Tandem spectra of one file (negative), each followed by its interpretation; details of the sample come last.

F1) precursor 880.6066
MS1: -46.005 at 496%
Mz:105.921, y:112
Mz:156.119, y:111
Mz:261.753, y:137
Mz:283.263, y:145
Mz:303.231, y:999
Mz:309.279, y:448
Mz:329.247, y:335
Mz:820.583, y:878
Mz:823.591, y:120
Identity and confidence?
Main product ions: 329.247 C22H33O2-, 303.231 C20H31O2-, 283.263 C18H35O2-. The ion is C49H87NO10P-. tR 626 s. Energy setting: 25.

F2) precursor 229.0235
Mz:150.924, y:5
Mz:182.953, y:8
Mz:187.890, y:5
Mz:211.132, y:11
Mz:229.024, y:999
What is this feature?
Reads as inorganic or metal-containing ion. tR 627 s. Energy setting: 25.

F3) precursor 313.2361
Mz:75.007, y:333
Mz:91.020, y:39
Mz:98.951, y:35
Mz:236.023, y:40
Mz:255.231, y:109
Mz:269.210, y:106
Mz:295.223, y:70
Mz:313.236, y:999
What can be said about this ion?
Assigned ions: 269.210 C16H29O3-, 255.231 C16H31O2-. Ion C18H33O4-, likely [M-H]- of C18H34O4; structure open. tR 628 s. Energy setting: 25.

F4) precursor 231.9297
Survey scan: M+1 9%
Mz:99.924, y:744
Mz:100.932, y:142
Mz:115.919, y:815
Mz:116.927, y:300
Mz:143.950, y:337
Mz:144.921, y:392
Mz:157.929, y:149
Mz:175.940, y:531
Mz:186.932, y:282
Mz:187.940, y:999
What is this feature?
Reads as inorganic or metal-containing ion. tR 631 s. Energy setting: 25.

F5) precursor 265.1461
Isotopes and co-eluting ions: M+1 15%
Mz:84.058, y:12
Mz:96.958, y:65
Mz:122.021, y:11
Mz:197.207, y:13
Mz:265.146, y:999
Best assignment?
Best ion formula, uncertain: C12H25O4S-. tR 631 s. Energy setting: 25.

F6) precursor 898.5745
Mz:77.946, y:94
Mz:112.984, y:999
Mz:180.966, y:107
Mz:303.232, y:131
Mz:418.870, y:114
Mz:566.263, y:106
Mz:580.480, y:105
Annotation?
Best ion formula, uncertain: C48H85NO12P-. A better scan would help confirm this. Much of the strong signal is not assigned to this ion. tR 632 s. Energy setting: 25.

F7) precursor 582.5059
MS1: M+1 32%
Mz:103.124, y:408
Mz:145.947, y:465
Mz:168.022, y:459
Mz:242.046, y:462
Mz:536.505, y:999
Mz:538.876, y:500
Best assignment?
Best ion formula, uncertain: C35H68NO5-. tR 632 s. Energy setting: 25.

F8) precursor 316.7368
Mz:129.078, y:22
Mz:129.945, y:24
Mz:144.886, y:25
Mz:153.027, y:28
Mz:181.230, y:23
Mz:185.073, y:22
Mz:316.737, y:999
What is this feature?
Reads as inorganic or metal-containing ion. A better scan would help confirm this. tR 632 s. Energy setting: 25.

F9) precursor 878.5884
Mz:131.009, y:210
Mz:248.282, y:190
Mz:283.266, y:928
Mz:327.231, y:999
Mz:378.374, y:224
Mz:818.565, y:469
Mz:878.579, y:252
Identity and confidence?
Best ion formula, uncertain: C49H85NO10P-. A better scan would help confirm this. tR 634 s. Energy setting: 25.

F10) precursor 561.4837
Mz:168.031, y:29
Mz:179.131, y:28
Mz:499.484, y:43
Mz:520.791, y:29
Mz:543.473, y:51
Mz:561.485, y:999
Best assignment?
Best ion formula, uncertain: C36H65O4-. A better scan would help confirm this. tR 637 s. Energy setting: 25.

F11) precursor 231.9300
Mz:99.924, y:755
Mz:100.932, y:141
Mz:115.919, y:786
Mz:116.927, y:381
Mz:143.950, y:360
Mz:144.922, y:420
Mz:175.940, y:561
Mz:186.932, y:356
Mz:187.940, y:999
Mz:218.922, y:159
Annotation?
Reads as inorganic or metal-containing ion. tR 639 s. Energy setting: 25.

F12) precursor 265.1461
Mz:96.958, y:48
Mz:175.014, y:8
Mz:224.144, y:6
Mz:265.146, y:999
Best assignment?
Best ion formula, uncertain: C12H25O4S-. tR 639 s. Energy setting: 25.

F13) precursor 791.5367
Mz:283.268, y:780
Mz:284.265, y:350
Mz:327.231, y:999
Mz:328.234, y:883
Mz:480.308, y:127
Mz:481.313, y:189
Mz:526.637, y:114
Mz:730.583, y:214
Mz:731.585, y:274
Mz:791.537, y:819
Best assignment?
The ion is C45H77NO8P-. The selected precursor is its M+1 isotope peak. tR 639 s. Energy setting: 25.

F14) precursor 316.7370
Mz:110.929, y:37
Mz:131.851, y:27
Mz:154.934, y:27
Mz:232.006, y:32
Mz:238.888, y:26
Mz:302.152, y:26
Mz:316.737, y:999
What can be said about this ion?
Reads as inorganic or metal-containing ion. tR 640 s. Energy setting: 25.

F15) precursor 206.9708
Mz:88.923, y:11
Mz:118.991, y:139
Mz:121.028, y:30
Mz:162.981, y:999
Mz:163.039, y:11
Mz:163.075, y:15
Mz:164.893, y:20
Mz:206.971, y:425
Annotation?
Reads as inorganic or metal-containing ion. A better scan would help confirm this. tR 640 s. Energy setting: 25.

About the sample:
MS platform: Thermo Q Exactive Plus Orbitrap
Method: negative mode, reversed phase C18
Run type: pooled QC
This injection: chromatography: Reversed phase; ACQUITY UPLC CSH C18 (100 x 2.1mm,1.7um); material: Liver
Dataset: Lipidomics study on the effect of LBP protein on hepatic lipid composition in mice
